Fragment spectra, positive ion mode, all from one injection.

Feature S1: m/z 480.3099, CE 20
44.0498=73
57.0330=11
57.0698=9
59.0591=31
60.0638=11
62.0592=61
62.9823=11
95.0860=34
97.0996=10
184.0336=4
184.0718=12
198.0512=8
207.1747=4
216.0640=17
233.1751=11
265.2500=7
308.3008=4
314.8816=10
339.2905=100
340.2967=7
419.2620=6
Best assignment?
The ion is C23H47NO7P+. Likely class: Glycerophospholipids. Confidence 0.99. It comes off at 175 s.
Assigned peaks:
- 233.1751 C12H25O4+
- 216.0640 C5H15NO6P+
- 95.0860 C7H11+
- 62.0592 C2H8NO+
- 57.0698 C4H9+
- 57.0330 C3H5O+
- 44.0498 C2H6N+

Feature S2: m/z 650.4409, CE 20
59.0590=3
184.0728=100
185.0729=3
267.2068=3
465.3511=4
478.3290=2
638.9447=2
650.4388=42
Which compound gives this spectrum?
Probably PC 25:1;O, C33H64NO9P, as [M+H]+. This scan alone may not settle the call. Confidence 0.73. It comes off at 176 s.
Assigned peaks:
- 650.4388 precursor
- 184.0728 C5H15NO4P+

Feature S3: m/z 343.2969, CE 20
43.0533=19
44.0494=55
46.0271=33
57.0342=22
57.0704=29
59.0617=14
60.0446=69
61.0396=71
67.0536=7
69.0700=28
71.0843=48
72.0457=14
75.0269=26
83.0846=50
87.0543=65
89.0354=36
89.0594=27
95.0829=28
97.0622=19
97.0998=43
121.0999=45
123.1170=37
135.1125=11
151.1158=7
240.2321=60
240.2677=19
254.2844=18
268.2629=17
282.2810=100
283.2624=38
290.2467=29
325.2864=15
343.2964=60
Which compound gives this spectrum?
Precursor loses C2H5NO2 to 268.2629. Fragments with one fitting formula: 135.1125 C5H15N2O2+, 123.1170 C9H15+, 89.0594 C4H9O2+, 69.0700 C5H9+, 67.0536 C5H7+, 60.0446 C2H6NO+, 57.0704 C4H9+, 44.0494 C2H6N+. No formula scored well. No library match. It comes off at 178 s.

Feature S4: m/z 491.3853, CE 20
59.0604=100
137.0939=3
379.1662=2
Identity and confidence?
Fragments with one fitting formula: 59.0604 C2H7N2+. Candidate ion formulas, none certain: C29H51N2O4+ 0.49. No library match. It comes off at 181 s.

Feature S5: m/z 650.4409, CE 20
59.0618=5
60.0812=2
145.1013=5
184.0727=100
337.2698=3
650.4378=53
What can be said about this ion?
Probably PC 25:1;O, C33H64NO9P, as [M+H]+. Confidence 0.71. It comes off at 181 s.
Assigned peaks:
- 650.4378 precursor
- 184.0727 C5H15NO4P+
- 145.1013 C11H13+

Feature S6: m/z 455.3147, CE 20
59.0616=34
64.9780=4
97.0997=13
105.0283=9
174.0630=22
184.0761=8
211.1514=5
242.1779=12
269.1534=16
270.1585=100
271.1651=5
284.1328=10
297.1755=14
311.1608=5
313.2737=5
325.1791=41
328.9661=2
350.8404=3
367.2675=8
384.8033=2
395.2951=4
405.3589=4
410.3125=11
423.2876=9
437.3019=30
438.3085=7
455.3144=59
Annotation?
Best ion formula, uncertain: C27H44NaO4+. This ion alone may not settle the call. It comes off at 182 s.

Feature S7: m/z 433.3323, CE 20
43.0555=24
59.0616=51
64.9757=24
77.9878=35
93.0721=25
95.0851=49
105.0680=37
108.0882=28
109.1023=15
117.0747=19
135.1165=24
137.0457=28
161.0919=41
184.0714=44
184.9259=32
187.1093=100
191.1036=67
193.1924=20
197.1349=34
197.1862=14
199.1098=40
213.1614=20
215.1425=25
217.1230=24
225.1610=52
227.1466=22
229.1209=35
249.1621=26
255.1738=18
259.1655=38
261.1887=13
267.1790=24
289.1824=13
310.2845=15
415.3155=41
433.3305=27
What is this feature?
Fragments with one fitting formula: 161.0919 C6H13N2O3+, 137.0457 C5H5N4O+, 135.1165 C10H15+, 95.0851 C7H11+. No formula scored well. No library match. It comes off at 183 s.

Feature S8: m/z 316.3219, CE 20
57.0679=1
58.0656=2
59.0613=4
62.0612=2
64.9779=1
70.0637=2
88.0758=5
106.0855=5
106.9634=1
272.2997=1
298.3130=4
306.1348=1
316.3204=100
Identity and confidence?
Ion C19H42NO2+, likely [M+H]+ of C19H41NO2; structure open. It comes off at 183 s.

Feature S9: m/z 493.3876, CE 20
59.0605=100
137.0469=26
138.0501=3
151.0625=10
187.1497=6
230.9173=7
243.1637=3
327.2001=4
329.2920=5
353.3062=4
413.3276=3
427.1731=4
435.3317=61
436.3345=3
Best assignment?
Fragments with one fitting formula: 59.0605 C2H7N2+. Candidate ion formulas, none certain: C26H49N6O3+ 0.36. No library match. It comes off at 184 s.

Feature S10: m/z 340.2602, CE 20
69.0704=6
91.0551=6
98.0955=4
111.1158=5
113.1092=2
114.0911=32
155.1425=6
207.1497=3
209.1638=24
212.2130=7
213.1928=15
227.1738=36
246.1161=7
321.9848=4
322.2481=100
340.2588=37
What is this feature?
Ion C18H34N3O3+, likely [M+H]+ of C18H33N3O3; structure open. Confidence 0.81. It comes off at 186 s.
Assigned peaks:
- 340.2588 precursor
- 322.2481 C18H32N3O2+ (H2O lost)
- 209.1638 C12H21N2O+
- 155.1425 C10H19O+
- 114.0911 C6H12NO+
- 111.1158 C8H15+
- 91.0551 C7H7+
- 69.0704 C5H9+
Candidates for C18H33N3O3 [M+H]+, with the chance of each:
- O=C1CCCCCNC(=O)CCCCCNC(=O)CCCCCN1, p=0.20
- O=C1CCCCCNC(=O)CCCCC(=O)NCCCCCCN1 (in silico), p=0.15
- something else, p=0.65

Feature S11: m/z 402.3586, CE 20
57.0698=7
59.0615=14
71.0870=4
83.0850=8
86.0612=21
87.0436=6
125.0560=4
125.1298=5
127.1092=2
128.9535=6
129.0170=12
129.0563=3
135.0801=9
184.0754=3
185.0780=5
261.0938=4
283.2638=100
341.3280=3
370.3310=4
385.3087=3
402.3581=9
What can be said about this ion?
Best ion formula, uncertain: C23H48NO4+. This scan alone may not settle the call. Confidence 0.77. It comes off at 187 s.
Assigned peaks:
- 402.3581 precursor
- 370.3310 C22H44NO3+ (CH4O lost)
- 283.2638 C18H35O2+
- 135.0801 C9H11O+
- 87.0436 C4H7O2+
- 83.0850 C6H11+
- 57.0698 C4H9+

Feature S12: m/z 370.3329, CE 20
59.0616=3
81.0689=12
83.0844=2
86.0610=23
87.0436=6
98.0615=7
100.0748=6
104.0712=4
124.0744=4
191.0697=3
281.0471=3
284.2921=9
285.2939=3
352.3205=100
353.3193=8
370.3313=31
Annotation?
Precursor loses H2O to 352.3205. Candidate ion formulas, none certain: C22H44NO3+ 0.92. The first would be C22H43NO3 as [M+H]+. Under C22H44NO3+: main product ions: 352.3205 C22H42NO2+, 100.0748 C5H10NO+, 87.0436 C4H7O2+, 81.0689 C6H9+. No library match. It comes off at 187 s.

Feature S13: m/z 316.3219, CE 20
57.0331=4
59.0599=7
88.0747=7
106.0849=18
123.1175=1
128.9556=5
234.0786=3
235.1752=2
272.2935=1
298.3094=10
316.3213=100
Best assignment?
The ion is C19H42NO2+. This scan alone may not settle the call. It comes off at 188 s.

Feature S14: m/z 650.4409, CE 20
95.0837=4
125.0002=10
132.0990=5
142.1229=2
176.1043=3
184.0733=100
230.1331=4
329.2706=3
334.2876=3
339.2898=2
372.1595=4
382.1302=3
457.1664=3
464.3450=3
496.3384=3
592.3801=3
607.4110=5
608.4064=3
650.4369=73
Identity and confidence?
Probably PC 25:1;O, C33H64NO9P, as [M+H]+. Confidence 0.79. It comes off at 188 s.
Assigned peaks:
- 650.4369 precursor
- 184.0733 C5H15NO4P+
- 125.0002 C2H6O4P+

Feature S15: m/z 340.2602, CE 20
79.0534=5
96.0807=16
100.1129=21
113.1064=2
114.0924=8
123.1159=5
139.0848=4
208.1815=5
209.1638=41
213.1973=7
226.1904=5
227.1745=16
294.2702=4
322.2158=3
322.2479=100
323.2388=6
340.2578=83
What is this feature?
Ion C18H34N3O3+, likely [M+H]+ of C18H33N3O3; structure open. Confidence 0.83. It comes off at 190 s.
Assigned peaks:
- 340.2578 precursor
- 322.2479 C18H32N3O2+ (H2O lost)
- 227.1745 C12H23N2O2+
- 226.1904 C12H24N3O+
- 209.1638 C12H21N2O+
- 208.1815 C12H22N3+
- 123.1159 C9H15+
- 100.1129 C6H14N+
- 96.0807 C6H10N+
- 79.0534 C6H7+
Candidates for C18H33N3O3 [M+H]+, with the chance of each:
- O=C1CCCCCNC(=O)CCCCCNC(=O)CCCCCN1, p=0.20
- O=C1CCCCCNC(=O)CCCCC(=O)NCCCCCCN1 (in silico), p=0.15
- something else, p=0.65

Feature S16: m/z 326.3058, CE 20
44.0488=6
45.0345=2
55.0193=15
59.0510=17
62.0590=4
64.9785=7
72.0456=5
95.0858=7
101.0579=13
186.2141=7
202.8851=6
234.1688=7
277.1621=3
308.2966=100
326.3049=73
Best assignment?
Best ion formula, uncertain: C20H40NO2+. It comes off at 193 s.

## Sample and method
Study organism: Mesocricetus auratus
Mass spectrometer: Agilent 6545 QTOF
Study design: Untargeted lipidomics of Syrian hamster brain across hibernation stages: torpor, arousal and euthermic control. The study uses iterative MS/MS to annotate brain lipids and re-identify a methylated lysophosphatidic acid that increases in torpor.
Run details: chromatography: Reversed phase; Agilent InfinityLab Poroshell 120 EC-C18 (100 x 3mm,2.7um); material: Brain
Data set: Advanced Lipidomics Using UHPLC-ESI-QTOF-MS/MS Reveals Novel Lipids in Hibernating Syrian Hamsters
